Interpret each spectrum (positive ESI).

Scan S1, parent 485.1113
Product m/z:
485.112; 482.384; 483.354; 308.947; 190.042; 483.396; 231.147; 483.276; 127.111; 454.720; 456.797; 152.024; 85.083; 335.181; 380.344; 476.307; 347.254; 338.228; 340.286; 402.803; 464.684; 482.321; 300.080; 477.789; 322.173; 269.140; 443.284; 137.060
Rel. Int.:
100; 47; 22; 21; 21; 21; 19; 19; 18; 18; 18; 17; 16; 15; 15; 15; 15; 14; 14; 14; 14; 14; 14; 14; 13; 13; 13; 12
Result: Tentative composition C23H21F3N2NaO3S+. Another ion of the same compound would help confirm this. Much of the strong signal is not assigned to this ion. Elutes at 9.4 min.

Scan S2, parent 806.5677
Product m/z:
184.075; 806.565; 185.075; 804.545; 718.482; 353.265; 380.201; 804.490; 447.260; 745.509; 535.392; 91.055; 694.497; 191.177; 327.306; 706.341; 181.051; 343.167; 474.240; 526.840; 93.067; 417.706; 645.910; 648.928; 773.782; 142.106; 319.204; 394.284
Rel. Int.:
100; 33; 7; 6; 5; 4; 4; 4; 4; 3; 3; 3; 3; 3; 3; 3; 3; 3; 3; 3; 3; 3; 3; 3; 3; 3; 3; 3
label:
-; precursor; -; -; C41H69NO7P+; C21H37O4+; -; -; -; -; -; -; -; -; -; -; -; -; -; -; -; -; -; -; -; -; -; -
Result: C46H81NO8P+; most likely C46H80NO8P as [M+H]+. No structure assigned. Class: Glycerophospholipids. Estimated probability 0.83. Elutes at 9.4 min.

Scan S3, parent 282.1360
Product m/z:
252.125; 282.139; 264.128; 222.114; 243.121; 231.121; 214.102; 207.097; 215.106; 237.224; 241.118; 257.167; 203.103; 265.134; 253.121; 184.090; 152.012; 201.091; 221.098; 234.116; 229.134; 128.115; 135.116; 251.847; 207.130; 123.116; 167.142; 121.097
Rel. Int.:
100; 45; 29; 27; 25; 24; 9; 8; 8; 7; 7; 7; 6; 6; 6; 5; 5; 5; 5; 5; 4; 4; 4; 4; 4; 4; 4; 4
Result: Neutral losses: CH2O to 252.125, C2H4O2 to 222.114. Formula: undetermined. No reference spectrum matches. Elutes at 9.5 min.

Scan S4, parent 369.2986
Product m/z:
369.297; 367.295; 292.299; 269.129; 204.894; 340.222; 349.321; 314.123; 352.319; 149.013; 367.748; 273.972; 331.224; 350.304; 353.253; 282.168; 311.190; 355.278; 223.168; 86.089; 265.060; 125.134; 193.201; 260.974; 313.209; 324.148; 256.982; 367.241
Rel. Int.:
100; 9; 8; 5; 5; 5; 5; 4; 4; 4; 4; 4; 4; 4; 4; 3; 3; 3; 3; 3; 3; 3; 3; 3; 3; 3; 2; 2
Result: Tentative composition C22H41O4+. A better scan would help confirm this. Elutes at 9.5 min.

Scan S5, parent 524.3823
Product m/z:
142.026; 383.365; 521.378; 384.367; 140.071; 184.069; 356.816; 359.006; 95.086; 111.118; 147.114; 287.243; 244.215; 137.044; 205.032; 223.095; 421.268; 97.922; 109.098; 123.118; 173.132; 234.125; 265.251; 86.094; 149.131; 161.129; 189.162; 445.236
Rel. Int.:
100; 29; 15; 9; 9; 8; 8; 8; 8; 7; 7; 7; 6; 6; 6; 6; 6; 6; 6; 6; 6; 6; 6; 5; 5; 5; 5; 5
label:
C2H9NO4P+; C28H47+; -; -; -; -; -; -; C7H11+; C8H15+; -; -; -; -; -; -; -; -; -; C9H15+; C13H17+; -; C18H33O+; -; C11H17+; -; C14H21+; -
Result: Tentative composition C30H55NO4P+. A better scan would help confirm this. Estimated probability 0.61. Elutes at 9.5 min.

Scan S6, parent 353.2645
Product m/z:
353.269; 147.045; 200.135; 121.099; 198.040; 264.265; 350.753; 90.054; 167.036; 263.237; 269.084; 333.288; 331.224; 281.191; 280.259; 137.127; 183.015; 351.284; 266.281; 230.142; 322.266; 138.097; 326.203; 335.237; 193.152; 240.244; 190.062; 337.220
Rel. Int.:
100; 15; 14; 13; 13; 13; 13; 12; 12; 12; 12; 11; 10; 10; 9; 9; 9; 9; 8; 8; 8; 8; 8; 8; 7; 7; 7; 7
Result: Tentative composition C21H37O4+. A better scan would help confirm this. Elutes at 9.5 min.

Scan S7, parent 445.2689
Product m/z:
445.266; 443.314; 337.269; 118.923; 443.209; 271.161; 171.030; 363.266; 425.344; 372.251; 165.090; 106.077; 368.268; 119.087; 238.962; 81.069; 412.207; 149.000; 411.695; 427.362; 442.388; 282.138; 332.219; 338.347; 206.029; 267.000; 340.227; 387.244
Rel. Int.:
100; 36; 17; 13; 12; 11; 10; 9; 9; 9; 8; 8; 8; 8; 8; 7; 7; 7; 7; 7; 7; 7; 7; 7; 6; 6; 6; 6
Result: Tentative composition C21H43NaO6P+. Another ion of the same compound would help confirm this. Elutes at 9.6 min.

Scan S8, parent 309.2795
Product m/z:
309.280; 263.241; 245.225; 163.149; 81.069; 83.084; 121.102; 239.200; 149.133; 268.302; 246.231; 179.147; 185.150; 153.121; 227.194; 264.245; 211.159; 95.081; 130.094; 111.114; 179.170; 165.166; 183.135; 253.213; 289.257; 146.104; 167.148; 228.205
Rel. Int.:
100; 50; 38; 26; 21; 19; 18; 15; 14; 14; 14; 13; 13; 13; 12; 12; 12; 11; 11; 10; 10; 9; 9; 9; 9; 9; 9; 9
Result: The ion is C20H37O2+. Elutes at 9.7 min.

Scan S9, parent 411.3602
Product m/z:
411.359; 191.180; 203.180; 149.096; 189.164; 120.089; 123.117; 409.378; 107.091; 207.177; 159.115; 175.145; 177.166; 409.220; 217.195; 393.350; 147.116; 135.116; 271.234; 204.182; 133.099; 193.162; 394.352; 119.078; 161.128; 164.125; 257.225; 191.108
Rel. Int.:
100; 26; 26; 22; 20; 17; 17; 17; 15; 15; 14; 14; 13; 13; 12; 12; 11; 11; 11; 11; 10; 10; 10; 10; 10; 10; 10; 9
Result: Tentative composition C29H47O+. Elutes at 9.7 min.

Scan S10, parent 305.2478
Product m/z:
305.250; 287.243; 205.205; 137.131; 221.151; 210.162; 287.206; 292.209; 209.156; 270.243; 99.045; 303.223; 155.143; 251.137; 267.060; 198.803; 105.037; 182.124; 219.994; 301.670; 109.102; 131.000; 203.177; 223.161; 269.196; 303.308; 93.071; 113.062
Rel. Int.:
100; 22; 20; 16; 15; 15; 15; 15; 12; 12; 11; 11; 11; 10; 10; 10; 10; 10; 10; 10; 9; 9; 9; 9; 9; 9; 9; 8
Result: Tentative composition C20H33O2+. Elutes at 9.7 min.

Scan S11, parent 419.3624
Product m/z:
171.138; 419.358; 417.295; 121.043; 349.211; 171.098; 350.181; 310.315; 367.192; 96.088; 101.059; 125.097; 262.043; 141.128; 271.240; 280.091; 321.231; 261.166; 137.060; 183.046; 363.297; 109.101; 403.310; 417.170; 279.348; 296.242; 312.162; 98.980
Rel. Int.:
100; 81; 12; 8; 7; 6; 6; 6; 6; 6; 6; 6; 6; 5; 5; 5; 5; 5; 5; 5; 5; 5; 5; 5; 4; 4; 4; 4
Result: Candidate ion formulas, none certain: C26H47N2O2+ 0.79. Top candidate: [M+H]+ of C26H46N2O2. Assuming C26H47N2O2+: fragments: 363.297 C22H39N2O2+, 171.138 C10H19O2+, 141.128 C9H17O+, 137.060 C8H9O2+, 125.097 C8H13O+, 109.101 C8H13+, 101.059 C5H9O2+. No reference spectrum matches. Elutes at 9.9 min.

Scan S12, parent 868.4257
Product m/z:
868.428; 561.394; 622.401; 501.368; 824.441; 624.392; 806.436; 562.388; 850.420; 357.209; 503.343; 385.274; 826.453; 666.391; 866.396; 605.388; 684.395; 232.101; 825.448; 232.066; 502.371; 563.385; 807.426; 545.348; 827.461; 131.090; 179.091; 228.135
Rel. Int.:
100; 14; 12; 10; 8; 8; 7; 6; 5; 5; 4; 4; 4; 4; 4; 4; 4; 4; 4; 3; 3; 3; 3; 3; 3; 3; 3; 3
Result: Neutral losses: H2O to 850.420, CO2 to 824.441. Formula: undetermined. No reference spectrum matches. Elutes at 10.2 min.

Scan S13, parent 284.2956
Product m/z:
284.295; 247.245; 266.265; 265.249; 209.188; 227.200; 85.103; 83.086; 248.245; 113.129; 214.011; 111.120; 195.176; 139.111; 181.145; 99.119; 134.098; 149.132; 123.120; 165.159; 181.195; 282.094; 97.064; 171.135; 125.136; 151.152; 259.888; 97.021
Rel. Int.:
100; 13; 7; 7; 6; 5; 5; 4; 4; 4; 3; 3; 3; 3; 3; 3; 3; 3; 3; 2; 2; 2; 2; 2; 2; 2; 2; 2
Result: Tentative composition C18H38NO+. Elutes at 10.4 min.

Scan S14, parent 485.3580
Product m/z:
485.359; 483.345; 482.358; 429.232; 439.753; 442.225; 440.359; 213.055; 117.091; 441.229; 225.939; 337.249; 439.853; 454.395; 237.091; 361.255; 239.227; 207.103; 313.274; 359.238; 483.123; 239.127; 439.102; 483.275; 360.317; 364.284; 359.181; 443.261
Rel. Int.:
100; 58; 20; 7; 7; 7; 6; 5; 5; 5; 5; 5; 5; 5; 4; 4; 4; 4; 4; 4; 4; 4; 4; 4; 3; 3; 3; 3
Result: Tentative composition C29H50NaO4+. Another ion of the same compound would help confirm this. Elutes at 10.5 min.

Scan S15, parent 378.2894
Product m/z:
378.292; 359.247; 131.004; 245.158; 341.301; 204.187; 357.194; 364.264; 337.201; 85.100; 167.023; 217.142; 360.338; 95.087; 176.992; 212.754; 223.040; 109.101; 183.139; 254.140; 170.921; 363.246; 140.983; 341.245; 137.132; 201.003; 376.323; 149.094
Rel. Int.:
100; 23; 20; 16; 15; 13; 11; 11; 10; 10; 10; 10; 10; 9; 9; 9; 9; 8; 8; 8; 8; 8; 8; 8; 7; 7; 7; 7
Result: Small ions: 95.087 C7H11+, 85.100 C6H13+. Formula: undetermined. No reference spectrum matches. Elutes at 10.6 min.

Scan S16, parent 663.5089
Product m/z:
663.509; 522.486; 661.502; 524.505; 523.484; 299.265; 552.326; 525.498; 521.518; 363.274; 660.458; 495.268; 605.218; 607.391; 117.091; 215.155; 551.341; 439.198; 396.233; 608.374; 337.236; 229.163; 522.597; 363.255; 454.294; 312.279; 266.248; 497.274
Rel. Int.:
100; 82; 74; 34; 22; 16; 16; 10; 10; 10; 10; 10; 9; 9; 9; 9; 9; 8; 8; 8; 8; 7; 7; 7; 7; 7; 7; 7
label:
precursor; C33H64NO3+; -; C33H66NO3+; C32H63N2O3+; -; -; C32H65N2O3+; -; -; -; -; -; -; C6H13O2+; -; -; -; -; -; -; -; -; -; C21H45NO7P+; -; C17H32NO+; -
Result: Tentatively the lipid PE-Cer 33:1;O3 (C35H71N2O7P, [M+H]+). A better scan would help confirm this. Estimated probability 0.64. Elutes at 11.1 min.

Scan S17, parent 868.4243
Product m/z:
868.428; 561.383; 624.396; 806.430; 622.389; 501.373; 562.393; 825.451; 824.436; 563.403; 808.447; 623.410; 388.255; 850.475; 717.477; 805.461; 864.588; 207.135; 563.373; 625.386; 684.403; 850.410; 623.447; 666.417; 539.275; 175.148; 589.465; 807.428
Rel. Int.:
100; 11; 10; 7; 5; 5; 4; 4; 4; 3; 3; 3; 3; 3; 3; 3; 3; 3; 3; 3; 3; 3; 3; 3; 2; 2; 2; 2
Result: Neutral losses: H2O to 850.410, CO2 to 824.436. Formula: undetermined. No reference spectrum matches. Elutes at 11.3 min.

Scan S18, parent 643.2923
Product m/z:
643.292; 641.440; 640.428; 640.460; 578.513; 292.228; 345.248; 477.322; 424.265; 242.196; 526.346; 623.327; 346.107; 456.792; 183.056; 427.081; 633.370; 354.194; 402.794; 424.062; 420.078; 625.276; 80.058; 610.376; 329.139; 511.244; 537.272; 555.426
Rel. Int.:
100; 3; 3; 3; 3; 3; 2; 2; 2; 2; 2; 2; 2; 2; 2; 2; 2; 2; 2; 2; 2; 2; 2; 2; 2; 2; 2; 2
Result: The ion is C33H50NaO7P2+. Another ion of the same compound would help confirm this. Elutes at 11.8 min.

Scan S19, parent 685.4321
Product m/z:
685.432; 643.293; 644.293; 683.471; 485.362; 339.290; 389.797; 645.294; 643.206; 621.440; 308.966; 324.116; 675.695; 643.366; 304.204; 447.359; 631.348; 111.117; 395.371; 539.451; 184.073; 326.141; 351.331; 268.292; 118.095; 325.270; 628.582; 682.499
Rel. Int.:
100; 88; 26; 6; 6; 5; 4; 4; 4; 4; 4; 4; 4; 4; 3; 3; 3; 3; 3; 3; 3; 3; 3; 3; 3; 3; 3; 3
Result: The ion is C42H63NaO4P+. Another ion of the same compound would help confirm this. Much of the strong signal is not assigned to this ion. Elutes at 11.8 min.

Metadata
Organism: Mus musculus
Mass spectrometer: maXis
Preparation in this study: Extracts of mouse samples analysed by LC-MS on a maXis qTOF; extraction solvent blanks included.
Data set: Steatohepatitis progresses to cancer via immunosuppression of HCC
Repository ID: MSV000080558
